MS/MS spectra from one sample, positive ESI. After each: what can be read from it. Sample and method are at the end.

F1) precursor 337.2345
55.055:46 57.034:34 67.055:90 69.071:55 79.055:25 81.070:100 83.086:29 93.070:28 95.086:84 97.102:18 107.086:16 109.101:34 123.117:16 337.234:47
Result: Best ion formula, uncertain: C18H34NaO4+. The spectrum may be mixed. RT 8.9 min. Collision energy 40.
Annotated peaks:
  337.234: C18H34NaO4+ (precursor)
  123.117: C9H15+
  109.101: C8H13+
  107.086: C8H11+
  97.102: C7H13+
  95.086: C7H11+
  93.070: C7H9+
  83.086: C6H11+
  81.070: C6H9+
  79.055: C6H7+
  69.071: C5H9+
  67.055: C5H7+
  57.034: C3H5O+
  55.055: C4H7+

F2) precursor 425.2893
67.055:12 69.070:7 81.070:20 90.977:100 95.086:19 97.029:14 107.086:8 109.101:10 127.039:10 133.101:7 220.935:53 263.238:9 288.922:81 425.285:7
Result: Best ion formula, uncertain: C24H41O6+. The call may need more than this one scan. Some main peaks are unassigned, so the spectrum may be mixed. The spectrum may be mixed. RT 8.8 min. Collision energy 40.

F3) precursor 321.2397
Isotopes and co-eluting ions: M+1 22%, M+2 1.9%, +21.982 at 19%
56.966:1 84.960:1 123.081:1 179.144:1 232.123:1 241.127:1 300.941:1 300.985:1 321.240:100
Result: Best ion formula, uncertain: C18H34NaO3+. Possibly formed in the source. RT 8.8 min. Collision energy 40.

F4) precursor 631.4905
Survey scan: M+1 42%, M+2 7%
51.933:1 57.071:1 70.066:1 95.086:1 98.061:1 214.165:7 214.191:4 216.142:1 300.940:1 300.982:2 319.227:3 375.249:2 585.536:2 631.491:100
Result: By mass alone: 98.061 C5H8NO+, 95.086 C7H11+, 70.066 C4H8N+, 57.071 C4H9+. RT 8.8 min. Collision energy 40.

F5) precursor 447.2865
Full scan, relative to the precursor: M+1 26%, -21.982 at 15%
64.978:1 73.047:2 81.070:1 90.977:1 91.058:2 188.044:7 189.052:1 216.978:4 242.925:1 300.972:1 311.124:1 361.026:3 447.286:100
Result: Best ion formula, uncertain: C28H40NaO3+. RT 8.8 min. Collision energy 40.

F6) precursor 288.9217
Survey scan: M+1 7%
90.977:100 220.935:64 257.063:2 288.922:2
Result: Likely inorganic or metal-containing ion. This scan alone may not settle the call. RT 8.9 min. Collision energy 40.

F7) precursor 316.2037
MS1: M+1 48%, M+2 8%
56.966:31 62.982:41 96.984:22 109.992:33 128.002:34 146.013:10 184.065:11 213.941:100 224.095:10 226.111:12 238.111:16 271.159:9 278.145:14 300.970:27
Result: No annotation. RT 8.9 min. Collision energy 40.

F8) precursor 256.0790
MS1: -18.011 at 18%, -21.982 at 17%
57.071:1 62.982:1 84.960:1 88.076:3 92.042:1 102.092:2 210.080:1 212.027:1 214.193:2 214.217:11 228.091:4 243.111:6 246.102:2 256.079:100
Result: Best ion formula, uncertain: C9H15NNaO6+. Possibly formed in the source. RT 8.9 min. Collision energy 40.

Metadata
Organism: Triticum aestivum
Acquired on: Thermo Q Exactive HF-X Orbitrap
Material: grain
Method: positive polarity, C18
Extract: 80% methanol
Strain: Zhengmai 7698
Sample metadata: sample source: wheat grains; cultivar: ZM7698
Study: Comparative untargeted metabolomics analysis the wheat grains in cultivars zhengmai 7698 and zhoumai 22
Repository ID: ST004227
